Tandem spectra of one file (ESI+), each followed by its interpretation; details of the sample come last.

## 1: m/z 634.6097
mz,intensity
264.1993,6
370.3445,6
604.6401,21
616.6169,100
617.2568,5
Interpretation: Composition C41H80NO3+; not identified further. This scan alone may not settle the call. Much of the strong signal is not assigned to this ion. tR 3717 s.

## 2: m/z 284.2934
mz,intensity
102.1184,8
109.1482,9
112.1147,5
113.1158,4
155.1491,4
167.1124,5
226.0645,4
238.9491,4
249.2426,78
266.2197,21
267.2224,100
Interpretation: Tentative composition C18H38NO+. tR 3733 s.

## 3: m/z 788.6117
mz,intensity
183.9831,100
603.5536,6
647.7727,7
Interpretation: Tentative composition C44H87NO8P+. Much of the strong signal is not assigned to this ion. tR 3732 s.

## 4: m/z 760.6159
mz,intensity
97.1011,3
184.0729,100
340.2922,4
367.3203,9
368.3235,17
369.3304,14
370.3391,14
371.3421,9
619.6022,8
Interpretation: Tentative composition C43H87NO7P+. Class: Glycerophospholipids. tR 3763 s.
Peak assignments: 184.0729 C5H15NO4P+; 367.3203 C23H43O3+; 619.6022 C41H79O3+

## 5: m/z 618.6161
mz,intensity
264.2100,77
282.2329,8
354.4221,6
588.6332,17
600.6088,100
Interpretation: Tentative composition C41H80NO2+. tR 3746 s.
Peak assignments: 600.6088 C41H78NO+ (loss of H2O)

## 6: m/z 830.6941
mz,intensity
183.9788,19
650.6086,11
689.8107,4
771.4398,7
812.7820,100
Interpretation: Tentative composition C48H97NO7P+. This scan alone may not settle the call. Much of the strong signal is not assigned to this ion. tR 3773 s.

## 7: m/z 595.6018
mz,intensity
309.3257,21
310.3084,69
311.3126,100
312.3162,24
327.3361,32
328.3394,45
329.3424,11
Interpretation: Tentative composition C38H77N2O2+. The selected precursor is its M+2 isotope peak. tR 3768 s.

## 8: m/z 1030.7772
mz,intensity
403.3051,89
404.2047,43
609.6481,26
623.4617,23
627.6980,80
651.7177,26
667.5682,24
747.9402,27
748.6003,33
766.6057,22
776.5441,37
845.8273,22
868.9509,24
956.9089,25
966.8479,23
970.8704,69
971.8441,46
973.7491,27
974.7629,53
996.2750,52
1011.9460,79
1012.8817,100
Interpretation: Tentative composition C61H109NO9P+. This scan alone may not settle the call. tR 3752 s.

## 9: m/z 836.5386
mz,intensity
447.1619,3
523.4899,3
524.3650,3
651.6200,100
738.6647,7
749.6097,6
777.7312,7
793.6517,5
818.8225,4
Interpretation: Composition C46H79NO10P+; not identified further. This scan alone may not settle the call. tR 3742 s.

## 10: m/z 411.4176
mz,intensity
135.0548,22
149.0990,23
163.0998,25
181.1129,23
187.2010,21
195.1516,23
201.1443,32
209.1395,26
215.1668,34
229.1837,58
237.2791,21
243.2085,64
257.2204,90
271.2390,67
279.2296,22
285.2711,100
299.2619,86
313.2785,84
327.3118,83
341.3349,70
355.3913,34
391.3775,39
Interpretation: Tentative composition C27H55O2+. This scan alone may not settle the call. Much of the strong signal is not assigned to this ion. tR 3758 s.

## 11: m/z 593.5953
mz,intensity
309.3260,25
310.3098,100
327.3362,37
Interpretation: Likely CCCCCCCCCCCCCCCCCC(=O)NCCNC(=O)CCCCCCCCCCCCCCCCC or a close isomer (C38H76N2O2, [M+H]+). tR 3762 s.
Possible structures for C38H76N2O2 [M+H]+ (probability): CCCCCCCCCCCCCCCCCC(=O)NCCNC(=O)CCCCCCCCCCCCCCCCC (0.75); something else (0.25)
Peak assignments: 309.3260 C20H41N2+; 310.3098 C20H40NO+; 327.3362 C20H43N2O+

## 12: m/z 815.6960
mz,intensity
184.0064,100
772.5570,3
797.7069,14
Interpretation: Tentative composition C47H96N2O6P+. tR 3761 s.

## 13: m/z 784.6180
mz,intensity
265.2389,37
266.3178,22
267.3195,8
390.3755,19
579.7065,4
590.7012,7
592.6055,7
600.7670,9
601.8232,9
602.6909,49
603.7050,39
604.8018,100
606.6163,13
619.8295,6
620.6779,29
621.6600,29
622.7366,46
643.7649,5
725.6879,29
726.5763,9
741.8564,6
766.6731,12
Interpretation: Tentative composition C45H87NO7P+. Much of the strong signal is not assigned to this ion. tR 3750 s.

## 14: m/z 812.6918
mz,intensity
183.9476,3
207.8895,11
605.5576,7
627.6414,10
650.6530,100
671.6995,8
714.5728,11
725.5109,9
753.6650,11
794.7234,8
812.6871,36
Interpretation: Composition C48H94NO8+; not identified further. This scan alone may not settle the call. tR 3721 s.
Peak assignments: 627.6414 C44H83O+; 812.6871 C48H94NO8+ (precursor)

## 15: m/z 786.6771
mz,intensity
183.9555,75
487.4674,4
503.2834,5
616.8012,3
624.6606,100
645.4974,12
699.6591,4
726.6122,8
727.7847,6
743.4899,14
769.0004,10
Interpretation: Tentative composition C46H92NO8+. This scan alone may not settle the call. tR 3732 s.

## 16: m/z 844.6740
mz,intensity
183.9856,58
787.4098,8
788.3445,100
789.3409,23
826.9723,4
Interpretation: Composition C48H95NO8P+; not identified further. This scan alone may not settle the call. Much of the strong signal is not assigned to this ion. tR 3751 s.

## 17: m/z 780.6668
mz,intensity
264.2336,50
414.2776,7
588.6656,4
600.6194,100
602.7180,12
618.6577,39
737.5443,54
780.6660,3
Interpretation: Composition C47H90NO7+; not identified further. This scan alone may not settle the call. tR 3741 s.

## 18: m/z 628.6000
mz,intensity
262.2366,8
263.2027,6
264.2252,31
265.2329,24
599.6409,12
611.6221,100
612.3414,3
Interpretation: Composition C42H78NO2+; not identified further. This scan alone may not settle the call. Much of the strong signal is not assigned to this ion. tR 3725 s.

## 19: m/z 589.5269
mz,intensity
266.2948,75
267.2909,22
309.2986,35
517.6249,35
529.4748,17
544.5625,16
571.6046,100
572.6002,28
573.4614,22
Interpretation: Tentative composition C37H69N2O3+. Another ion of the same compound would help confirm this. tR 3722 s.

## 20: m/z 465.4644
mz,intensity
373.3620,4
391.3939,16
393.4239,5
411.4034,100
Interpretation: Tentative composition C31H61O2+. Another ion of the same compound would help confirm this. Much of the strong signal is not assigned to this ion. tR 3754 s.

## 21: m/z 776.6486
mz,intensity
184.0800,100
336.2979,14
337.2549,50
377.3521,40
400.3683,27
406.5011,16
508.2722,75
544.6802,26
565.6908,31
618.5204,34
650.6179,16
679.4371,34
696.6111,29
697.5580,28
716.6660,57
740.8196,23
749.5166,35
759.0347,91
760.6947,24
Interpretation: Tentative composition C44H91NO7P+. This scan alone may not settle the call. tR 3725 s.

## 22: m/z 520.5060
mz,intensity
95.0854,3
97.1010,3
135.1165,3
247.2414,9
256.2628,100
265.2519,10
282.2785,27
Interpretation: Tentatively N-hexadecanoyloctadec-9-enamide, CCCCCCCCC=CCCCCCCCC(=O)NC(=O)CCCCCCCCCCCCCCC or a related isomer (C34H65NO2, [M+H]+). tR 3746 s.
Possible structures for C34H65NO2 [M+H]+ (probability): N-hexadecanoyloctadec-9-enamide, CCCCCCCCC=CCCCCCCCC(=O)NC(=O)CCCCCCCCCCCCCCC (0.61); something else (0.39)
Peak assignments: 247.2414 C18H31+; 256.2628 C16H34NO+; 265.2519 C18H33O+; 282.2785 C18H36NO+

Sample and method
Organism: Mus musculus
Mass spectrometer: LTQ Orbitrap Velos
Treatment: wild-type West Nile virus
Material: brain cortex
Time: 6 days
Extract: MPLEx chloroform/methanol, lipid phase
Strain: C57BL/6J
Method: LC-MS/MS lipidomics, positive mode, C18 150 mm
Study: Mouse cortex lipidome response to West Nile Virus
